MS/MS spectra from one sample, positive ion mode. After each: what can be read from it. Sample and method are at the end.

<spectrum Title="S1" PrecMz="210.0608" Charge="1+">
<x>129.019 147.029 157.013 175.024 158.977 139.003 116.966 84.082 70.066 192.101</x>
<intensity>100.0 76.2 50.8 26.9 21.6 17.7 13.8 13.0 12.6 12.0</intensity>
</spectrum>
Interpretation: Low-mass fragments fit 147.029 C5H7O5+. Formula: undetermined. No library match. Eluted at 16 s.

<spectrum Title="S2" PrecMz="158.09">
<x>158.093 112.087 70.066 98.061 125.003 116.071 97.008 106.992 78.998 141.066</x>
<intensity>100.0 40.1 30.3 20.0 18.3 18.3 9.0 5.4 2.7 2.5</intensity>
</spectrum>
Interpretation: Formula: undetermined. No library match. Eluted at 16 s.

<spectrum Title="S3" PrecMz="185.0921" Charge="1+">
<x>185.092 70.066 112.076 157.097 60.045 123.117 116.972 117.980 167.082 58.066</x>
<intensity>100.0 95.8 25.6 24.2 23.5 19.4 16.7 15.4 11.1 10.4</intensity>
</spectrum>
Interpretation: Low-mass fragments fit 167.082 C8H11N2O2+, 157.097 C7H13N2O2+, 112.076 C6H10NO+. Formula: undetermined. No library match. Eluted at 19 s.

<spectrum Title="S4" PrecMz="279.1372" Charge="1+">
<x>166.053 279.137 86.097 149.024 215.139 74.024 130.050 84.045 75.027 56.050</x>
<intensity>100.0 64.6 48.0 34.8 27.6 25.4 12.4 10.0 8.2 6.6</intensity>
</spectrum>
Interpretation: Low-mass fragments fit 130.050 C5H8NO3+, 86.097 C5H12N+. Often a marker: 86.097 (leucine or isoleucine immonium); isomers are possible. Formula: undetermined. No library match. Eluted at 19 s.

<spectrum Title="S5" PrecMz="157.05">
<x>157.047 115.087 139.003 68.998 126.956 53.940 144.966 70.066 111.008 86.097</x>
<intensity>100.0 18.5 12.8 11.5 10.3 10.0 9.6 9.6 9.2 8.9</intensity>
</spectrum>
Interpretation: Low-mass fragments fit 111.008 C5H3O3+. Formula: undetermined. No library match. Eluted at 21 s.

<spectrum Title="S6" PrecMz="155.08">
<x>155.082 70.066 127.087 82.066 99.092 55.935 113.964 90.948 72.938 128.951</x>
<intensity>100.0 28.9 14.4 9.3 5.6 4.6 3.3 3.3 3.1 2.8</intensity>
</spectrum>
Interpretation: Low-mass fragments fit 127.087 C6H11N2O+, 99.092 C5H11N2+. Formula: undetermined. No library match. Eluted at 21 s.

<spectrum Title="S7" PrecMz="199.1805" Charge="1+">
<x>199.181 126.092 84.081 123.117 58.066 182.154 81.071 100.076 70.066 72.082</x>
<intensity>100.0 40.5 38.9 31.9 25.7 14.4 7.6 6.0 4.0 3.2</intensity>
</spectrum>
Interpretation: Low-mass fragments fit 126.092 C7H12NO+, 123.117 C9H15+, 100.076 C5H10NO+, 84.081 C5H10N+. Often a marker: 84.081 (lysine or pipecolate immonium); isomers are possible. Formula: undetermined. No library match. Eluted at 23 s.

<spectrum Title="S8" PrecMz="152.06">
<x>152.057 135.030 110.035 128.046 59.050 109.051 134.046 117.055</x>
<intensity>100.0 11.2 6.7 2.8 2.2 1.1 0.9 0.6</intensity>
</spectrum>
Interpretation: Formula: undetermined. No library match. Eluted at 25 s.

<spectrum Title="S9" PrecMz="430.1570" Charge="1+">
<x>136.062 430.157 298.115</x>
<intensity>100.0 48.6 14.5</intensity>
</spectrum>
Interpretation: Low-mass fragments fit 136.062 C5H6N5+. Often a marker: 136.062 (protonated adenine); isomers are possible. Formula: undetermined. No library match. Eluted at 25 s.

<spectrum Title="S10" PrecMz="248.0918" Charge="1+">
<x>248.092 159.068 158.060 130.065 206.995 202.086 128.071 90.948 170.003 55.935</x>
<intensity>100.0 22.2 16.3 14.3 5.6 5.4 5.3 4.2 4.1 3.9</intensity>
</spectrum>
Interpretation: Low-mass fragments fit 130.065 C9H8N+, 128.071 C6H10NO2+. Often a marker: 130.065 (indole methylene); isomers are possible. Formula: undetermined. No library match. Eluted at 28 s.

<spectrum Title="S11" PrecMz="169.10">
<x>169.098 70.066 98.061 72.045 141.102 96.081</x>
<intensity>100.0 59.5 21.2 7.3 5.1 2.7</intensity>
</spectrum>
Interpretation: Formula: undetermined. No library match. Eluted at 29 s.

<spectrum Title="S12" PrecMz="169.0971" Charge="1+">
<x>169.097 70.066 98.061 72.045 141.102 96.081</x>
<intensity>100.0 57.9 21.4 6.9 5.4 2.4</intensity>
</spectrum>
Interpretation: Low-mass fragments fit 141.102 C7H13N2O+, 98.061 C5H8NO+. Formula: undetermined. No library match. Eluted at 31 s.

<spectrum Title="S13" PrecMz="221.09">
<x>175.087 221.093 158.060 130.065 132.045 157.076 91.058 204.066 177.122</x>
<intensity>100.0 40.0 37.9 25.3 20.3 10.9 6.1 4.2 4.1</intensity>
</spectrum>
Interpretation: Formula: undetermined. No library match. Eluted at 35 s.

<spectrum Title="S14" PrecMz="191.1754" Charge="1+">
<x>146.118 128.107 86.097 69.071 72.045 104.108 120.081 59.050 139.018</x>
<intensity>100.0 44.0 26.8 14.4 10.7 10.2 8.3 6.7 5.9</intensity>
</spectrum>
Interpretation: Low-mass fragments fit 146.118 C7H16NO2+, 104.108 C5H14NO+. Formula: undetermined. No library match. Eluted at 36 s.

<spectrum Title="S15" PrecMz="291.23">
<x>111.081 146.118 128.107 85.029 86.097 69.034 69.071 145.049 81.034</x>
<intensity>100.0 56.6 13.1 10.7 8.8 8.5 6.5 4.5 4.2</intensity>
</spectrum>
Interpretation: Possibly a dimer of the ion at 146.118. Low-mass fragments fit 128.107 C7H14NO+, 111.081 C7H11O+, 86.097 C5H12N+, 85.029 C4H5O2+. Formula: undetermined. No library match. Eluted at 37 s.

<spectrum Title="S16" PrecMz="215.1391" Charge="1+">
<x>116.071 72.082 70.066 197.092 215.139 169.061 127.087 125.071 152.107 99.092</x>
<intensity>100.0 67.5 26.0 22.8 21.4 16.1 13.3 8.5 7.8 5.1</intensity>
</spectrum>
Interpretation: Low-mass fragments fit 152.107 C9H14NO+, 127.087 C6H11N2O+, 125.071 C6H9N2O+, 116.071 C5H10NO2+, 99.092 C5H11N2+. Formula: undetermined. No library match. Eluted at 38 s.

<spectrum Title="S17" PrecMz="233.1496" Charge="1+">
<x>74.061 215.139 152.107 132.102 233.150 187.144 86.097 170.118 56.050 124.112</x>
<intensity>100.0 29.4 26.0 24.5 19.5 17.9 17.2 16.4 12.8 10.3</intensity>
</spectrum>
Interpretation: Low-mass fragments fit 170.118 C9H16NO2+, 132.102 C6H14NO2+, 124.112 C8H14N+, 86.097 C5H12N+. Often a marker: 86.097 (leucine or isoleucine immonium); isomers are possible. Formula: undetermined. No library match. Eluted at 38 s.

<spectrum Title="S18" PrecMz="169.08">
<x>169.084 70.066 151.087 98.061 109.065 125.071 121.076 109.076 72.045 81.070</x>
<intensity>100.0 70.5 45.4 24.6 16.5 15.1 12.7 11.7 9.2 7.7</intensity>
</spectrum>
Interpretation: Low-mass fragments fit 121.076 C7H9N2+, 109.076 C6H9N2+, 81.070 C6H9+. Formula: undetermined. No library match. Eluted at 40 s.

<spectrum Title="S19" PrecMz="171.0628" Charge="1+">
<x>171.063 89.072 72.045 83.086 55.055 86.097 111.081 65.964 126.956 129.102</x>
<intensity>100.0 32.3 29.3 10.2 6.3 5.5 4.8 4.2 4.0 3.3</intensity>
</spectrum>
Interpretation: Formula: undetermined. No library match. Eluted at 42 s.

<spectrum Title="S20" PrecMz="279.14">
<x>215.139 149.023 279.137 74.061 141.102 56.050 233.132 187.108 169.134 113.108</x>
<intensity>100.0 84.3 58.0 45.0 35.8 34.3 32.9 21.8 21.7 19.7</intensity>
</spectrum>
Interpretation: Formula: undetermined. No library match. Eluted at 43 s.

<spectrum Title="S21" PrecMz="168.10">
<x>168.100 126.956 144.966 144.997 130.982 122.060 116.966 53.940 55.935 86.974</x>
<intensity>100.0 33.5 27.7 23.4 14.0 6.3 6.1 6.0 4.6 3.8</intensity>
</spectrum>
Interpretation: Low-mass fragments fit 122.060 C7H8NO+. Formula: undetermined. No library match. Eluted at 47 s.

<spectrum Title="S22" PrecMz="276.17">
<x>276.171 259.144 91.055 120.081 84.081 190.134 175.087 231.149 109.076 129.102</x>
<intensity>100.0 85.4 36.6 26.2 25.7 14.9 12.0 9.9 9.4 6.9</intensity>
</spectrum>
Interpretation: Low-mass fragments fit 129.102 C6H13N2O+, 120.081 C8H10N+, 109.076 C6H9N2+, 91.055 C7H7+, 84.081 C5H10N+. Often a marker: 120.081 (phenylalanine immonium), 91.055 (benzyl or tropylium), 84.081 (lysine or pipecolate immonium); isomers are possible. Formula: undetermined. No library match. Eluted at 49 s.

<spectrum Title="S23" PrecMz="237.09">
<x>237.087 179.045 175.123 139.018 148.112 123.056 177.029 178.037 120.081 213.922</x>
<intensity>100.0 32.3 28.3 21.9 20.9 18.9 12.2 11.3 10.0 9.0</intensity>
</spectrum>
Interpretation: Low-mass fragments fit 148.112 C10H14N+, 120.081 C8H10N+. Often a marker: 120.081 (phenylalanine immonium); isomers are possible. Formula: undetermined. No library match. Eluted at 50 s.

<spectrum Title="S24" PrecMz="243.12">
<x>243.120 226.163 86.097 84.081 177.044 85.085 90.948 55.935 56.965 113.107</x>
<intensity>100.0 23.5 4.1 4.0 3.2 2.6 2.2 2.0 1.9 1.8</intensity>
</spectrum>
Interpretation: Low-mass fragments fit 113.107 C6H13N2+. Formula: undetermined. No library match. Eluted at 50 s.

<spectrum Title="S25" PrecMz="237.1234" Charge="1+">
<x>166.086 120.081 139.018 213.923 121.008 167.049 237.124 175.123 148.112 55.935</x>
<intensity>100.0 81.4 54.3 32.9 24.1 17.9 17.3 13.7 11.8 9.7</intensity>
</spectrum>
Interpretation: Low-mass fragments fit 148.112 C10H14N+, 120.081 C8H10N+. Often a marker: 120.081 (phenylalanine immonium); isomers are possible. Formula: undetermined. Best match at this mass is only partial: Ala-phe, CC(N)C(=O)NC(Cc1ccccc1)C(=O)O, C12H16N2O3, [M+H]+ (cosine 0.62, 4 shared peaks). Eluted at 57 s.

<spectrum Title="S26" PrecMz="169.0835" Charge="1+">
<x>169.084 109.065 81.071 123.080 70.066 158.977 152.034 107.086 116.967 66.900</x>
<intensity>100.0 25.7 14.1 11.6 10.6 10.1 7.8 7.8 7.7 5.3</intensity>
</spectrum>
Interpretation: Formula: undetermined. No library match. Eluted at 59 s.

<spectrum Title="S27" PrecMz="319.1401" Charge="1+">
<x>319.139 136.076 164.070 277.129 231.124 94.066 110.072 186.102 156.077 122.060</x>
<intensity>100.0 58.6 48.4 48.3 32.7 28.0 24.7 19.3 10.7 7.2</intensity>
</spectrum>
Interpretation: Low-mass fragments fit 156.077 C6H10N3O2+, 136.076 C8H10NO+, 122.060 C7H8NO+, 110.072 C5H8N3+, 94.066 C6H8N+. Often a marker: 136.076 (tyrosine immonium), 110.072 (histidine immonium); isomers are possible. Formula: undetermined. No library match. Eluted at 62 s.

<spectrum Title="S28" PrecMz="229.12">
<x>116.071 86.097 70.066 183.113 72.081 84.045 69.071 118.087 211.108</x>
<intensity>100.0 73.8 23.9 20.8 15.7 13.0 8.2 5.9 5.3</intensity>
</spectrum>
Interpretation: Low-mass fragments fit 118.087 C5H12NO2+, 116.071 C5H10NO2+, 86.097 C5H12N+, 84.045 C4H6NO+. Often a marker: 86.097 (leucine or isoleucine immonium); isomers are possible. Formula: undetermined. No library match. Eluted at 62 s.

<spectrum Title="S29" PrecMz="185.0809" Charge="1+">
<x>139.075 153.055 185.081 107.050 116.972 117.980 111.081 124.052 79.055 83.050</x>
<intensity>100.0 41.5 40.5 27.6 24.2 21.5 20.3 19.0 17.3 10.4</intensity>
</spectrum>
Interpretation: Low-mass fragments fit 153.055 C8H9O3+, 111.081 C7H11O+, 107.050 C7H7O+, 83.050 C5H7O+. Formula: undetermined. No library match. Eluted at 62 s.

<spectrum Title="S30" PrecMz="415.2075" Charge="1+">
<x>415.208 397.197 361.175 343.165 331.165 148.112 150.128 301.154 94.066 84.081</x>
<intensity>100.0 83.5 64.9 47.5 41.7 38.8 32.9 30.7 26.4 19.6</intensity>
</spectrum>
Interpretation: Low-mass fragments fit 150.128 C10H16N+, 148.112 C10H14N+, 94.066 C6H8N+. Formula: undetermined. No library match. Eluted at 63 s.

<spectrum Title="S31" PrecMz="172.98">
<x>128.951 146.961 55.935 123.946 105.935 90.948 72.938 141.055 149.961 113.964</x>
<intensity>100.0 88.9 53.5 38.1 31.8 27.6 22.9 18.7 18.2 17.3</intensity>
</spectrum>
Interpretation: Reads as inorganic or metal-containing ion. Eluted at 64 s.

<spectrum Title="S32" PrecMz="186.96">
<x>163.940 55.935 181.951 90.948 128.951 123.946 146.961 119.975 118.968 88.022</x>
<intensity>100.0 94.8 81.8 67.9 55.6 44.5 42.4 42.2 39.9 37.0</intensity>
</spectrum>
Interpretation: Reads as inorganic or metal-containing ion. Eluted at 65 s.

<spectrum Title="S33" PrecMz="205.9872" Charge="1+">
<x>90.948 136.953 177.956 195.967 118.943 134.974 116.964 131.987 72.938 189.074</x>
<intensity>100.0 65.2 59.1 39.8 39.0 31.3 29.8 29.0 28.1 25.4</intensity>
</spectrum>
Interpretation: Reads as inorganic or metal-containing ion. Eluted at 67 s.

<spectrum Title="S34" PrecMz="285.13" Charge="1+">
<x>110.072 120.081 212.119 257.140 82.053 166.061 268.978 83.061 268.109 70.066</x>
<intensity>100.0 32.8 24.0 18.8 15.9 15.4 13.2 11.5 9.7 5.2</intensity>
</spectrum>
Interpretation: Low-mass fragments fit 110.072 C5H8N3+. Often a marker: 110.072 (histidine immonium); isomers are possible. Formula: undetermined. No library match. Eluted at 67 s.

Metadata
Organism or sample type: Nigrospora oryzae
Mass spectrometer: Q Exactive Plus
Preparation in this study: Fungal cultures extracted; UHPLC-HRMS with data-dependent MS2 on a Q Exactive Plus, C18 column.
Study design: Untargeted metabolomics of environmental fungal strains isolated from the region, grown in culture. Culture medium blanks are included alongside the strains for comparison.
Method: UHPLC-HRMS ddMS2 C18 Q Exactive Plus
Dataset: environmental fungi dataset 01
Repository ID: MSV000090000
